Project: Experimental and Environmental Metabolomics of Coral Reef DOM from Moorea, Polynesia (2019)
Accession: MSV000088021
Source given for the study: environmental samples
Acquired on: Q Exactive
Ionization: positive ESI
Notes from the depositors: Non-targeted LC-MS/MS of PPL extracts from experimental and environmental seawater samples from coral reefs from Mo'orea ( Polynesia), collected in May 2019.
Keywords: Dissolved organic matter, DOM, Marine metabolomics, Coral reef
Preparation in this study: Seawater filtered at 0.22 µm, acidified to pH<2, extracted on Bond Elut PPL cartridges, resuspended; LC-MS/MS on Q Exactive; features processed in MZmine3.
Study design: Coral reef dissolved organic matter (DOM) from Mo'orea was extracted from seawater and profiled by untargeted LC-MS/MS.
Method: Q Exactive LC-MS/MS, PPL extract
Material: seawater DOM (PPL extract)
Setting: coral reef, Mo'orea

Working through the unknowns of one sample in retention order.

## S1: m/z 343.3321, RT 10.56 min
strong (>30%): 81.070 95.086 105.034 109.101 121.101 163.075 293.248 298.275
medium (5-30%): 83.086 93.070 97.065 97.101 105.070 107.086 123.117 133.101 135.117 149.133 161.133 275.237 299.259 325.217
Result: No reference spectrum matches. No formula scored well. Mass differences fit C2H7N to 298.275. Fragments with one fitting formula: 135.117 C10H15+, 133.101 C10H13+, 123.117 C9H15+, 109.101 C8H13+, 107.086 C8H11+, 105.070 C8H9+, 97.101 C7H13+, 97.065 C6H9O+, 95.086 C7H11+, 93.070 C7H9+, 83.086 C6H11+, 81.070 C6H9+.

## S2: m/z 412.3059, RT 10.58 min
strong (>30%): 159.117 [C12H15+] 173.133 [C13H17+] 177.127 [C12H17O+] 187.148 [C14H19+] 189.127 [C13H17O+] 191.143 [C13H19O+] 233.154
medium (5-30%): 95.086 [C7H11+] 105.070 [C8H9+] 107.086 [C8H11+] 119.085 [C9H11+] 133.101 [C10H13+] 137.096 [C9H13O+] 145.101 [C11H13+] 157.101 [C12H13+] 161.096 [C11H13O+] 163.076 [C10H11O2+] 171.117 [C13H15+] 199.148 [C15H19+] 215.144 [C15H19O+ (C8H23NO4 lost)] 217.159 [C15H21O+ (C8H21NO4 lost)] 394.348
Result: The ion is C23H42NO5+. A better scan would help confirm this.

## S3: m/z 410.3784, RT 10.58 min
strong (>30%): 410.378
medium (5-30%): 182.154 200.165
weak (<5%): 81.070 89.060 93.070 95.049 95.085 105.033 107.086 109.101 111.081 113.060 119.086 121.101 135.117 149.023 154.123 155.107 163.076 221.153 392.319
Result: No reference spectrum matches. No formula scored well. Fragments with one fitting formula: 155.107 C9H15O2+, 154.123 C9H16NO+, 135.117 C10H15+, 119.086 C9H11+, 113.060 C6H9O2+, 111.081 C7H11O+, 109.101 C8H13+, 107.086 C8H11+, 95.085 C7H11+, 95.049 C6H7O+, 93.070 C7H9+, 89.060 C4H9O2+, 81.070 C6H9+.

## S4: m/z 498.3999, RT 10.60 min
strong (>30%): 85.101 [C6H13+] 89.060 [C4H9O2+]
medium (5-30%): 83.086 [C6H11+] 87.044 [C4H7O2+] 99.117 [C7H15+] 117.091 [C6H13O2+] 131.107 [C7H15O2+] 133.086 [C6H13O3+] 141.164 [C10H21+] 177.112 [C8H17O4+] 185.190 [C12H25O+] 229.216 [C14H29O2+] 273.243 [C16H33O3+] 481.374 [C25H53O8+ (NH3 lost)]
weak (<5%): 85.065 87.081 97.101 107.085 131.070 147.102 175.133 [C9H19O3+] 191.128
Result: [M+NH4]+ of C25H52O8; a weak lead is CCCCCCCCCCCOCCOCCOCCOCCOCCOCCOCCO or something close to it. Class: Organooxygen compounds.

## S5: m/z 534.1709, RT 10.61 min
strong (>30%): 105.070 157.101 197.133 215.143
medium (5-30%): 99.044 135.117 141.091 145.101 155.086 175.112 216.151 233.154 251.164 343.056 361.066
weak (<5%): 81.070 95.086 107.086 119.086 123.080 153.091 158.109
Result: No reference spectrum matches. Tentative formulas, best first: C36H24NO4+ 0.22. Fragments with one fitting formula: 157.101 C12H13+, 155.086 C12H11+, 145.101 C11H13+, 141.091 C8H13O2+, 135.117 C10H15+, 105.070 C8H9+, 99.044 C5H7O2+.

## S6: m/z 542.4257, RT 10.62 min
strong (>30%): 85.101 [C6H13+] 89.060 [C4H9O2+] 133.086 [C6H13O3+]
medium (5-30%): 81.070 [C6H9+] 85.065 [C5H9O+] 93.070 [C7H9+] 95.049 [C6H7O+] 95.086 [C7H11+] 99.044 [C5H7O2+] 105.070 [C8H9+] 107.086 [C8H11+] 109.065 [C7H9O+] 109.101 [C8H13+] 119.086 [C9H11+] 121.101 123.081 [C8H11O+] 133.101 [C10H13+] 149.096 [C10H13O+] 159.117 [C12H15+] 163.075 [C10H11O2+] 177.112 [C8H17O4+] 524.285
Result: Ion C27H60NO9+, likely [M+NH4]+ of C27H56O9; structure open. Class: Organooxygen compounds. A better scan would help confirm this.

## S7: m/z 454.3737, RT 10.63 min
strong (>30%): 85.101 [C6H13+] 89.060 [C4H9O2+]
medium (5-30%): 83.086 [C6H11+] 87.044 [C4H7O2+] 131.107 [C7H15O2+] 133.086 [C6H13O3+] 154.123 [C9H16NO+] 172.133 [C9H18NO2+] 229.216 [C14H29O2+] 437.348 [C23H49O7+ (NH3 lost)]
weak (<5%): 95.086 97.101 99.117 109.101 117.091 141.164 147.102 177.112 [C8H17O4+] 185.190 191.128 273.243 287.258
Result: [M+NH4]+ of C23H48O7; a weak lead is CCCCCCCCCCCOCCOCCOCCOCCOCCOCCO or something close to it. Class: Organooxygen compounds.

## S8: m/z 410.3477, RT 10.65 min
strong (>30%): 85.101 [C6H13+] 89.060
medium (5-30%): 83.086 [C6H11+] 87.044 [C4H7O2+] 87.081 [C5H11O+] 99.117 [C7H15+] 117.091 [C6H13O2+] 131.107 [C7H15O2+] 133.086 141.164 [C10H21+] 147.102 [C7H15O3+] 185.190 [C12H25O+] 229.216 273.243 287.258 393.321 [C21H45O6+ (NH3 lost)]
weak (<5%): 97.101 103.075 151.097 175.133 191.128 243.232
Result: [M+NH4]+ of C21H44O6; a weak lead is 2-[2-[2-[2-(2-undecoxyethoxy)ethoxy]ethoxy]ethoxy]ethanol, CCCCCCCCCCCOCCOCCOCCOCCOCCO or something close to it. Class: Organooxygen compounds.
